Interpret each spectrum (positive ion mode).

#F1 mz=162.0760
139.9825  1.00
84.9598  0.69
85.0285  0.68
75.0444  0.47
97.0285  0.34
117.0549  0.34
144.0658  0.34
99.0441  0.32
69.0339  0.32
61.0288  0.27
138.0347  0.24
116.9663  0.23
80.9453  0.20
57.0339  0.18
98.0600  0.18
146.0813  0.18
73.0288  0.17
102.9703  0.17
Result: Neutral losses: H2O to 144.0658, CH3NO to 117.0549, CH2O2 + H2O to 98.0600. Low-mass fragments fit 146.0813 C6H12NO3+, 144.0658 C6H10NO3+, 117.0549 C5H9O3+, 99.0441 C5H7O2+, 98.0600 C5H8NO+, 85.0285 C4H5O2+, 75.0444 C3H7O2+, 73.0288 C3H5O2+, 69.0339 C4H5O+, 61.0288 C2H5O2+, 57.0339 C3H5O+. Eluted at 9 s.

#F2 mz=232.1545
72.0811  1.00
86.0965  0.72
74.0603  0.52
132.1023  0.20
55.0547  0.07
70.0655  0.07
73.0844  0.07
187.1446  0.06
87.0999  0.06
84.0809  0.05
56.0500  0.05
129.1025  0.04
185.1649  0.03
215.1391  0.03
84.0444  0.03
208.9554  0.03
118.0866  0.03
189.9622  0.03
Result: The ion is C11H22NO4+. Likely class: Carboxylic acids and derivatives. This scan alone may not settle the call. Estimated probability 0.98. Eluted at 97 s.
Peaks:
- m/z 132.1023 C6H14NO2+
- m/z 86.0965 C5H12N+
- m/z 84.0809 C5H10N+
- m/z 74.0603 C3H8NO+
- m/z 72.0811 C4H10N+
- m/z 70.0655 C4H8N+
- m/z 56.0500 C3H6N+
- m/z 55.0547 C4H7+

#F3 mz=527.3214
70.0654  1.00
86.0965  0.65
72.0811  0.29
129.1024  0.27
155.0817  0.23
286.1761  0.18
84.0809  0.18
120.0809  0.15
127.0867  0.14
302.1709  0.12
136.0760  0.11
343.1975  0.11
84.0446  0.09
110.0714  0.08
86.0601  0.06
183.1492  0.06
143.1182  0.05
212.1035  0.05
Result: Low-mass fragments fit 155.0817 C7H11N2O2+, 143.1182 C7H15N2O+, 136.0760 C8H10NO+, 129.1024 C6H13N2O+, 127.0867 C6H11N2O+, 120.0809 C8H10N+, 110.0714 C5H8N3+, 86.0965 C5H12N+, 86.0601 C4H8NO+, 84.0809 C5H10N+, 84.0446 C4H6NO+, 72.0811 C4H10N+, 70.0654 C4H8N+. Commonly read as 120.0809 (phenylalanine immonium), 86.0965 (leucine or isoleucine immonium), 84.0809 (lysine or pipecolate immonium), though other structures fit. Eluted at 154 s.

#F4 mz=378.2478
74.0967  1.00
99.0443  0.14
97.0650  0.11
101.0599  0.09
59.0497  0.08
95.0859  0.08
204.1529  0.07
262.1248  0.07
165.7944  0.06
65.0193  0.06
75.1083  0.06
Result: Best ion formula, uncertain: C18H36NO7+. This scan alone may not settle the call. Estimated probability 0.89. Eluted at 229 s.
Peaks:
- m/z 101.0599 C5H9O2+
- m/z 99.0443 C5H7O2+
- m/z 97.0650 C6H9O+
- m/z 95.0859 C7H11+
- m/z 59.0497 C3H7O+

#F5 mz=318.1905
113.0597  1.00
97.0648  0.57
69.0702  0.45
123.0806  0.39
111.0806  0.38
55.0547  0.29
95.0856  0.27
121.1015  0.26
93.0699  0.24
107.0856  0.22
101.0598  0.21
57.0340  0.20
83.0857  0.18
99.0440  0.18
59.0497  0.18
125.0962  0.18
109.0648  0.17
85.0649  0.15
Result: C15H28NO6+; most likely C15H24O6 as [M+NH4]+. No structure assigned. Estimated probability 0.85. Eluted at 255 s.
Peaks:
- m/z 125.0962 C8H13O+
- m/z 123.0806 C8H11O+
- m/z 121.1015 C9H13+
- m/z 113.0597 C6H9O2+
- m/z 111.0806 C7H11O+
- m/z 109.0648 C7H9O+
- m/z 107.0856 C8H11+
- m/z 101.0598 C5H9O2+
- m/z 99.0440 C5H7O2+
- m/z 97.0648 C6H9O+
- m/z 95.0856 C7H11+
- m/z 93.0699 C7H9+
- m/z 85.0649 C5H9O+
- m/z 83.0857 C6H11+
- m/z 69.0702 C5H9+
- m/z 59.0497 C3H7O+
- m/z 57.0340 C3H5O+
- m/z 55.0547 C4H7+

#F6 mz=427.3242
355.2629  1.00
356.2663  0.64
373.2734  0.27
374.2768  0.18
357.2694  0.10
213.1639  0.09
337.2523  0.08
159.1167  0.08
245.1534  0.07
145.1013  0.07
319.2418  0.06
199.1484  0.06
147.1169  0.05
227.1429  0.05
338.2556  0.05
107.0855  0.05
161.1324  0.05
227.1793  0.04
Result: Tentatively cholic acid, CC(CCC(=O)O)C1CCC2C3C(O)CC4CC(O)CCC4(C)C3CC(O)C12C or a related isomer (C24H40O5, [M+NH4]+). The selected precursor is its M+1 isotope peak. Estimated probability 0.65. Eluted at 256 s.

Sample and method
Source: Streptococcus mitis
MS platform: Q Exactive
Preparation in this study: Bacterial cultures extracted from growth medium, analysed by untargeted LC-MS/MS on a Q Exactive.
Strain: G000027165 | Streptococcus mitis bv2 F0392
Project: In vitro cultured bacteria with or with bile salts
Tags: Bile acids, Mono-culture
Repository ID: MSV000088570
